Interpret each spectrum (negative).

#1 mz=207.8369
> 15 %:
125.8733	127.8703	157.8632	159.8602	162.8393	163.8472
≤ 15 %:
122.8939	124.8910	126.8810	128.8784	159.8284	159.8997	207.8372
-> Reads as inorganic or metal-containing ion. Confidence 0.80. Observed at 6.8 min. CE 57.

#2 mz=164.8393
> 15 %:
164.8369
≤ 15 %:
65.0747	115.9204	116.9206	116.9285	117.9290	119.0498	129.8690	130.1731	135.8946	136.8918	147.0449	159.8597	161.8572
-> Reads as inorganic or metal-containing ion. Confidence 0.65. The spectrum may be mixed. Observed at 6.8 min. CE 57.

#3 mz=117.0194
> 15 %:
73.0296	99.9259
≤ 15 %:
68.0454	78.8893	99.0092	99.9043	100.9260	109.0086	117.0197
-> [M-H]- of C4H6O4, probably Succinic acid, O=C(O)CCC(=O)O. The spectrum may be mixed. Observed at 6.8 min. CE 57.

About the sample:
Source given for the study: Eggerthella lenta
MS platform: Thermo Q Exactive HF hybrid Orbitrap
Run details: chromatography: HILIC; ACQUITY UPLC BEH Amide (150 x 2.1mm,1.7um); material: Bacterial culture supernatant
Data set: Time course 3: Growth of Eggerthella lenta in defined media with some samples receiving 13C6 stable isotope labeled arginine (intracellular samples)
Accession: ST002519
